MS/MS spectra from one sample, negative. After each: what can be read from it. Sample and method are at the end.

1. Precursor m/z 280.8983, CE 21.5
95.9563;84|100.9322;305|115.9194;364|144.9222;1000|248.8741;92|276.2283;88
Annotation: Likely inorganic or metal-containing ion. Estimated probability 0.80. Elutes at 24.0 min.

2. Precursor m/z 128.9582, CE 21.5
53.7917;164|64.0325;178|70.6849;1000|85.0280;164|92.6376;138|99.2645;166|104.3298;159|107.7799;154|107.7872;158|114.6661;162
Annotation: Likely inorganic or metal-containing ion. This scan alone may not settle the call. Estimated probability 0.78. The spectrum may be mixed. Elutes at 24.0 min.

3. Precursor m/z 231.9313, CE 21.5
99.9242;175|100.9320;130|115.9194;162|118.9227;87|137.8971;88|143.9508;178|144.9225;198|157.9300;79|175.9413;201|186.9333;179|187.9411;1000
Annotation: Likely inorganic or metal-containing ion. Estimated probability 0.80. Elutes at 24.0 min.

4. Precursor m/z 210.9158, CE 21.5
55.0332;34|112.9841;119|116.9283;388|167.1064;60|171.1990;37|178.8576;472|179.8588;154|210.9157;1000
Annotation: Likely inorganic or metal-containing ion. Estimated probability 0.80. Elutes at 24.0 min.

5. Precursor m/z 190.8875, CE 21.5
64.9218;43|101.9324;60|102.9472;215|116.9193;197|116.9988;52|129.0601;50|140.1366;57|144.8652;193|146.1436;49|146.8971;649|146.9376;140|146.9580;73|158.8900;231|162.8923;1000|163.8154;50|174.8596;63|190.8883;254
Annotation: Likely inorganic or metal-containing ion. Estimated probability 0.80. The spectrum may be mixed. Elutes at 24.0 min.

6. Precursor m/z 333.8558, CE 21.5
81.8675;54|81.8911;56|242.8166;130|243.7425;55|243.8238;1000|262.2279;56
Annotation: Likely inorganic or metal-containing ion. Estimated probability 0.65. Elutes at 24.0 min.

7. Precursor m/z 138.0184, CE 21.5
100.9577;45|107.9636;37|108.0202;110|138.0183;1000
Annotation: Likely inorganic or metal-containing ion. This scan alone may not settle the call. Estimated probability 0.78. Elutes at 24.0 min.

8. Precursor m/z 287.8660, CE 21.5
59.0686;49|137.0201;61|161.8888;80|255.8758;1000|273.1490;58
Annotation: Likely inorganic or metal-containing ion. Estimated probability 0.65. Elutes at 24.0 min.

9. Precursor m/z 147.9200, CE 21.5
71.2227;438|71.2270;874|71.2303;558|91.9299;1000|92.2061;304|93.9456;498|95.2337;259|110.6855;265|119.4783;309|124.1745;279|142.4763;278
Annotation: Likely inorganic or metal-containing ion. This scan alone may not settle the call. Estimated probability 0.78. Elutes at 24.0 min.

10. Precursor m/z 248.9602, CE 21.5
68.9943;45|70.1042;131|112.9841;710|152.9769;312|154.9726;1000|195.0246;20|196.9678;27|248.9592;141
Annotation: Likely inorganic or metal-containing ion. Estimated probability 0.80. Elutes at 24.0 min.

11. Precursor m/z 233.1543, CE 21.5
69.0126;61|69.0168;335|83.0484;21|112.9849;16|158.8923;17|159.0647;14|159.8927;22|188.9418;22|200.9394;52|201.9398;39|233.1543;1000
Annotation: Likely inorganic or metal-containing ion. This scan alone may not settle the call. Estimated probability 0.78. Elutes at 24.1 min.

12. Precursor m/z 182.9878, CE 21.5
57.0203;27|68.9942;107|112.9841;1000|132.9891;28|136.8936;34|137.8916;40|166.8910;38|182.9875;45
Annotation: Likely inorganic or metal-containing ion. Estimated probability 0.80. Elutes at 24.1 min.

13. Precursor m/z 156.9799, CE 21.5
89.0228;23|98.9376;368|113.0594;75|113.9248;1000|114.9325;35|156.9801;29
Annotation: Likely inorganic or metal-containing ion. Estimated probability 0.80. Elutes at 24.1 min.

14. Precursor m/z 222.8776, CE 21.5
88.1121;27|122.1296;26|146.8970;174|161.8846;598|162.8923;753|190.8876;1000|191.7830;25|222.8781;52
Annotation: Likely inorganic or metal-containing ion. Estimated probability 0.80. Elutes at 24.1 min.

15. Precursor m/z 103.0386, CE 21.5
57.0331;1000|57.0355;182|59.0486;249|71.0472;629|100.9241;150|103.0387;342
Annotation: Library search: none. No confident formula. Losses from the precursor: CO2 to 59.0486, CH2O2 to 57.0331. Elutes at 24.1 min.

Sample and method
Source: Solanum lycopersicum
Mass spectrometer: Thermo Q Exactive Plus Orbitrap
Study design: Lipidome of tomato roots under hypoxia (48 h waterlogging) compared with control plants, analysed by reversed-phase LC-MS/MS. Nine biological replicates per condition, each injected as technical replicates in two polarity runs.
Sample metadata: strain: Moneymaker; extract: isopropanol/chloroform/methanol lipid extraction; method: C30 reversed phase, negative mode; material: roots; treatment: hypoxia (48 h waterlogging)
Study: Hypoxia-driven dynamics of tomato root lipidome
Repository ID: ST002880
